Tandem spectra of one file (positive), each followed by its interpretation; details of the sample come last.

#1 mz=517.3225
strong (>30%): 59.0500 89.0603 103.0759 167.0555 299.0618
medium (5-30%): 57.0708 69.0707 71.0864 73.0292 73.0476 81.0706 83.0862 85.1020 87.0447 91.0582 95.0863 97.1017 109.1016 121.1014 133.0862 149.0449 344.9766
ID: Fragments with one fitting formula: 121.1014 C9H13+, 109.1016 C8H13+, 103.0759 C5H11O2+, 97.1017 C7H13+, 95.0863 C7H11+, 89.0603 C4H9O2+, 87.0447 C4H7O2+, 85.1020 C6H13+, 83.0862 C6H11+, 81.0706 C6H9+, 73.0292 C3H5O2+, 71.0864 C5H11+, 69.0707 C5H9+, 59.0500 C3H7O+, 57.0708 C4H9+. Possible markers: 89.0603 (polyethylene glycol unit). No formula scored well. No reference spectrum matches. Observed at 1822 s.

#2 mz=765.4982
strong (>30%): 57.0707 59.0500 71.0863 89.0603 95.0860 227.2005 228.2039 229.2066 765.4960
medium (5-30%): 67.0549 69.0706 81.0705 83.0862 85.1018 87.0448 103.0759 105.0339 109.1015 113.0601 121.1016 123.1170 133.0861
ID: Fragments with one fitting formula: 123.1170 C9H15+, 121.1016 C9H13+, 113.0601 C6H9O2+, 109.1015 C8H13+, 103.0759 C5H11O2+, 95.0860 C7H11+, 89.0603 C4H9O2+, 87.0448 C4H7O2+, 85.1018 C6H13+, 83.0862 C6H11+, 81.0705 C6H9+, 71.0863 C5H11+, 69.0706 C5H9+, 67.0549 C5H7+, 59.0500 C3H7O+, 57.0707 C4H9+. Possible markers: 89.0603 (polyethylene glycol unit). No formula scored well. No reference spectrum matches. Observed at 1822 s.

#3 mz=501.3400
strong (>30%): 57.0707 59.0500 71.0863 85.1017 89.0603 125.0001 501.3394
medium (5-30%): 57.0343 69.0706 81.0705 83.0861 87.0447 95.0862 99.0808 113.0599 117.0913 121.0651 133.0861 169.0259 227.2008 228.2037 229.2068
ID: Fragments with one fitting formula: 121.0651 C8H9O+, 117.0913 C6H13O2+, 99.0808 C6H11O+, 95.0862 C7H11+, 89.0603 C4H9O2+, 87.0447 C4H7O2+, 85.1017 C6H13+, 83.0861 C6H11+, 81.0705 C6H9+, 71.0863 C5H11+, 69.0706 C5H9+, 59.0500 C3H7O+, 57.0707 C4H9+, 57.0343 C3H5O+. Possible markers: 89.0603 (polyethylene glycol unit). No formula scored well. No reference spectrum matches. Observed at 1822 s.

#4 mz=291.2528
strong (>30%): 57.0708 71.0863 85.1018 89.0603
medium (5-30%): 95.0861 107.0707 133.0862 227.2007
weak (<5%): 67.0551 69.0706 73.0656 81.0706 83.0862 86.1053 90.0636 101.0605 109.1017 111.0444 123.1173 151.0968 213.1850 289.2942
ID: Fragments with one fitting formula: 107.0707 C4H11O3+, 89.0603 C4H9O2+, 85.1018 C6H13+, 71.0863 C5H11+, 57.0708 C4H9+. Possible markers: 89.0603 (polyethylene glycol unit). No formula scored well. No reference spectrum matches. Observed at 1823 s.

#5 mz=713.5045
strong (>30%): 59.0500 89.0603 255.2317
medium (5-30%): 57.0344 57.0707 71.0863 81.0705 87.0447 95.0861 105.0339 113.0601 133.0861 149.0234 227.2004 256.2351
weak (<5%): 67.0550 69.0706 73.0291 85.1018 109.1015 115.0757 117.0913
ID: Fragments with one fitting formula: 113.0601 C6H9O2+, 95.0861 C7H11+, 89.0603 C4H9O2+, 87.0447 C4H7O2+, 81.0705 C6H9+, 71.0863 C5H11+, 59.0500 C3H7O+, 57.0707 C4H9+, 57.0344 C3H5O+. Possible markers: 89.0603 (polyethylene glycol unit). No formula scored well. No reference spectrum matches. Observed at 1823 s.

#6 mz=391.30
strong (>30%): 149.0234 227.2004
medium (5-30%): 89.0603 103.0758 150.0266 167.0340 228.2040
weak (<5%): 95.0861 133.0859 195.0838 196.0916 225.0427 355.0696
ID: Fragments with one fitting formula: 103.0758 C5H11O2+, 89.0603 C4H9O2+. No formula scored well. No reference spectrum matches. Observed at 1824 s.

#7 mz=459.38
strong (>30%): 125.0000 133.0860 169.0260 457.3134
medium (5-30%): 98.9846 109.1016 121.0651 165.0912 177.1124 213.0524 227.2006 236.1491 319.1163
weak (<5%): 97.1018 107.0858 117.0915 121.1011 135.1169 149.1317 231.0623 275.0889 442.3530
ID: Fragments with one fitting formula: 121.0651 C8H9O+, 109.1016 C8H13+. No formula scored well. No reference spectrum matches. Observed at 1824 s.

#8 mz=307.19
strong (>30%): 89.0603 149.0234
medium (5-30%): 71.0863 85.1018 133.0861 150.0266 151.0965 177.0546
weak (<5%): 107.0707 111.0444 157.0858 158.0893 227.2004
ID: Fragments with one fitting formula: 89.0603 C4H9O2+, 85.1018 C6H13+, 71.0863 C5H11+. Possible markers: 89.0603 (polyethylene glycol unit). No formula scored well. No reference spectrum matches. Observed at 1824 s.

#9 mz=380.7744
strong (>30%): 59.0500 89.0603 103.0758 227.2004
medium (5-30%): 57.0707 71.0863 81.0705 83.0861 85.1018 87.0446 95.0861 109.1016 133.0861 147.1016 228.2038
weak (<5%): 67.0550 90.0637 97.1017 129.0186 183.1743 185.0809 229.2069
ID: Fragments with one fitting formula: 109.1016 C8H13+, 103.0758 C5H11O2+, 95.0861 C7H11+, 89.0603 C4H9O2+, 87.0446 C4H7O2+, 85.1018 C6H13+, 83.0861 C6H11+, 81.0705 C6H9+, 71.0863 C5H11+, 59.0500 C3H7O+, 57.0707 C4H9+. Possible markers: 89.0603 (polyethylene glycol unit). No formula scored well. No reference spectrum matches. Observed at 1825 s.

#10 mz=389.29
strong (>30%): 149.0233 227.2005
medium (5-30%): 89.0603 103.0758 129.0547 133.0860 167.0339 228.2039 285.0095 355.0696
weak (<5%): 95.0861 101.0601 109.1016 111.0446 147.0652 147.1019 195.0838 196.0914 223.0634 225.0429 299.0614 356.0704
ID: Fragments with one fitting formula: 103.0758 C5H11O2+, 89.0603 C4H9O2+. Possible markers: 89.0603 (polyethylene glycol unit). No formula scored well. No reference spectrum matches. Observed at 1825 s.

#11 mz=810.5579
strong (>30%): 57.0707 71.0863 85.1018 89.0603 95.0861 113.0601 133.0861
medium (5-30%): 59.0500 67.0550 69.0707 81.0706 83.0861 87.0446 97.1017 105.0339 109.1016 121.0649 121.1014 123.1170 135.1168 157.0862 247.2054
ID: Fragments with one fitting formula: 135.1168 C10H15+, 123.1170 C9H15+, 121.1014 C9H13+, 113.0601 C6H9O2+, 109.1016 C8H13+, 97.1017 C7H13+, 95.0861 C7H11+, 89.0603 C4H9O2+, 87.0446 C4H7O2+, 85.1018 C6H13+, 83.0861 C6H11+, 81.0706 C6H9+, 71.0863 C5H11+, 69.0707 C5H9+, 67.0550 C5H7+, 59.0500 C3H7O+, 57.0707 C4H9+. Possible markers: 89.0603 (polyethylene glycol unit). No formula scored well. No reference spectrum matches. Observed at 1826 s.

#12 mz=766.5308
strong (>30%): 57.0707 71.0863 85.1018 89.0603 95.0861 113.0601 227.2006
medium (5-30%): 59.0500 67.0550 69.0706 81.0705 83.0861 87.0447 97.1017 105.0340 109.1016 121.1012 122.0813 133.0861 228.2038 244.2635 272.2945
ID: Fragments with one fitting formula: 122.0813 C4H12NO3+, 121.1012 C9H13+, 113.0601 C6H9O2+, 109.1016 C8H13+, 97.1017 C7H13+, 95.0861 C7H11+, 89.0603 C4H9O2+, 87.0447 C4H7O2+, 85.1018 C6H13+, 83.0861 C6H11+, 81.0705 C6H9+, 71.0863 C5H11+, 69.0706 C5H9+, 67.0550 C5H7+, 59.0500 C3H7O+, 57.0707 C4H9+. Possible markers: 89.0603 (polyethylene glycol unit). No formula scored well. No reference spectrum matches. Observed at 1826 s.

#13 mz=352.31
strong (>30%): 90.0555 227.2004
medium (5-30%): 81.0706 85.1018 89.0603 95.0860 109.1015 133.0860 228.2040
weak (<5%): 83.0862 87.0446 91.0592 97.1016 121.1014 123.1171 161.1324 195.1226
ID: Fragments with one fitting formula: 109.1015 C8H13+, 95.0860 C7H11+, 90.0555 C3H8NO2+, 89.0603 C4H9O2+, 85.1018 C6H13+, 81.0706 C6H9+. Possible markers: 89.0603 (polyethylene glycol unit). No formula scored well. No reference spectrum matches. Observed at 1827 s.

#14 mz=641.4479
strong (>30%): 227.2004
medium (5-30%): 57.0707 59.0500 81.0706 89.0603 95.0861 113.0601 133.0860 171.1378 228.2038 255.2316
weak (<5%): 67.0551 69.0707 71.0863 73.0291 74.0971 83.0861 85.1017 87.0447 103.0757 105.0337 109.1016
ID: Fragments with one fitting formula: 113.0601 C6H9O2+, 95.0861 C7H11+, 89.0603 C4H9O2+, 81.0706 C6H9+, 59.0500 C3H7O+, 57.0707 C4H9+. Possible markers: 89.0603 (polyethylene glycol unit). No formula scored well. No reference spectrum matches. Observed at 1828 s.

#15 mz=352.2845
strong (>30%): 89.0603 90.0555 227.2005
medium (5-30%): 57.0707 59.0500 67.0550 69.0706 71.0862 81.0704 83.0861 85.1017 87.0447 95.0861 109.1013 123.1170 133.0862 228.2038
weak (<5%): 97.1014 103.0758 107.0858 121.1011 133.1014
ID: Fragments with one fitting formula: 123.1170 C9H15+, 109.1013 C8H13+, 95.0861 C7H11+, 90.0555 C3H8NO2+, 89.0603 C4H9O2+, 87.0447 C4H7O2+, 85.1017 C6H13+, 83.0861 C6H11+, 81.0704 C6H9+, 71.0862 C5H11+, 69.0706 C5H9+, 67.0550 C5H7+, 59.0500 C3H7O+, 57.0707 C4H9+. Possible markers: 89.0603 (polyethylene glycol unit). No formula scored well. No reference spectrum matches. Observed at 1829 s.

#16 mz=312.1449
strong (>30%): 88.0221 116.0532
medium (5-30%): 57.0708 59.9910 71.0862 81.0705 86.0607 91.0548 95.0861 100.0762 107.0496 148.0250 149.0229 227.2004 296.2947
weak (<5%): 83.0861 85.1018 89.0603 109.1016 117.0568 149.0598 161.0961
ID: Fragments with one fitting formula: 107.0496 C7H7O+, 100.0762 C5H10NO+, 95.0861 C7H11+, 91.0548 C7H7+, 86.0607 C4H8NO+, 81.0705 C6H9+, 71.0862 C5H11+, 57.0708 C4H9+. Possible markers: 91.0548 (benzyl or tropylium). No formula scored well. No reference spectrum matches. Observed at 1829 s.

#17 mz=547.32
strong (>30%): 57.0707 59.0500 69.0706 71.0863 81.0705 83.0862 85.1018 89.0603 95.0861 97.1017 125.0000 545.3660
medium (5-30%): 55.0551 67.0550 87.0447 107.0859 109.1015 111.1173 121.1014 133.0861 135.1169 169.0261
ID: Fragments with one fitting formula: 135.1169 C10H15+, 121.1014 C9H13+, 111.1173 C8H15+, 109.1015 C8H13+, 107.0859 C8H11+, 97.1017 C7H13+, 95.0861 C7H11+, 89.0603 C4H9O2+, 87.0447 C4H7O2+, 85.1018 C6H13+, 83.0862 C6H11+, 81.0705 C6H9+, 71.0863 C5H11+, 69.0706 C5H9+, 67.0550 C5H7+, 59.0500 C3H7O+, 57.0707 C4H9+, 55.0551 C4H7+. Possible markers: 89.0603 (polyethylene glycol unit). No formula scored well. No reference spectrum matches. Observed at 1830 s.

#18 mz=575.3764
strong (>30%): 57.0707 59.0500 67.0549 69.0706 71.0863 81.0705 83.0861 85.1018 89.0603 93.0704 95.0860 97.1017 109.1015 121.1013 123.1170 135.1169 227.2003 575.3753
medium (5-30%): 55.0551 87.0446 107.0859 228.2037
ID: Fragments with one fitting formula: 135.1169 C10H15+, 123.1170 C9H15+, 121.1013 C9H13+, 109.1015 C8H13+, 107.0859 C8H11+, 97.1017 C7H13+, 95.0860 C7H11+, 93.0704 C7H9+, 89.0603 C4H9O2+, 87.0446 C4H7O2+, 85.1018 C6H13+, 83.0861 C6H11+, 81.0705 C6H9+, 71.0863 C5H11+, 69.0706 C5H9+, 67.0549 C5H7+, 59.0500 C3H7O+, 57.0707 C4H9+, 55.0551 C4H7+. Possible markers: 89.0603 (polyethylene glycol unit). No formula scored well. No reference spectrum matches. Observed at 1831 s.

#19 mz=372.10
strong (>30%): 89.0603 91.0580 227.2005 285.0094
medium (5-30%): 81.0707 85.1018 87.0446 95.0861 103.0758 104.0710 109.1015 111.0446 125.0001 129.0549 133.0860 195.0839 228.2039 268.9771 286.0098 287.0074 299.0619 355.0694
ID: Fragments with one fitting formula: 111.0446 C6H7O2+, 109.1015 C8H13+, 104.0710 C4H10NO2+, 103.0758 C5H11O2+, 95.0861 C7H11+, 89.0603 C4H9O2+, 87.0446 C4H7O2+, 85.1018 C6H13+, 81.0707 C6H9+. Possible markers: 89.0603 (polyethylene glycol unit). No formula scored well. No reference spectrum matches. Observed at 1832 s.

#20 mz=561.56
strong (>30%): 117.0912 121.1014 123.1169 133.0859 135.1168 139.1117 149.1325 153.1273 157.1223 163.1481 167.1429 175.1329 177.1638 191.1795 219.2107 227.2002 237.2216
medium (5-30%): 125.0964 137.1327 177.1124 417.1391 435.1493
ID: Fragments with one fitting formula: 149.1325 C11H17+, 137.1327 C10H17+, 135.1168 C10H15+, 125.0964 C8H13O+, 123.1169 C9H15+, 121.1014 C9H13+. No formula scored well. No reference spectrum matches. Observed at 1832 s.

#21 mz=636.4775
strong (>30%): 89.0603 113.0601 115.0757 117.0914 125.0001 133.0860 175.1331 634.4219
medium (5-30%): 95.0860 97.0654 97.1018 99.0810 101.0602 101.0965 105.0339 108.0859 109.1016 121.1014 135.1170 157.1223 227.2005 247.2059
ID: Fragments with one fitting formula: 135.1170 C10H15+, 121.1014 C9H13+, 117.0914 C6H13O2+, 115.0757 C6H11O2+, 113.0601 C6H9O2+, 109.1016 C8H13+, 101.0965 C6H13O+, 101.0602 C5H9O2+, 99.0810 C6H11O+, 97.1018 C7H13+, 97.0654 C6H9O+, 95.0860 C7H11+, 89.0603 C4H9O2+. Possible markers: 89.0603 (polyethylene glycol unit). No formula scored well. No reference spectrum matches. Observed at 1834 s.

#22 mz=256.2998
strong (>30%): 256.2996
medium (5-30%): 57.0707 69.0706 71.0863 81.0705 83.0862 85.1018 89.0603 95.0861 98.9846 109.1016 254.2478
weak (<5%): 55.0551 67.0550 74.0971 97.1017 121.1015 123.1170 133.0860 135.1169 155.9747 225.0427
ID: Fragments with one fitting formula: 85.1018 C6H13+, 74.0971 C4H12N+, 71.0863 C5H11+, 57.0707 C4H9+, 55.0551 C4H7+. No formula scored well. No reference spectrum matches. Observed at 1834 s.

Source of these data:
Organism or sample type: Theonella swinhoei
Mass spectrometer: Q Exactive
Preparation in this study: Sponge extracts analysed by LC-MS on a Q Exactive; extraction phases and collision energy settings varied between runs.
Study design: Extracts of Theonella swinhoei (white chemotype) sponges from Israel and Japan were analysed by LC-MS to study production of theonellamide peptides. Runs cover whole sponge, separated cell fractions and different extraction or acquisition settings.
Project: Theonella swinhoei (white chemotype)
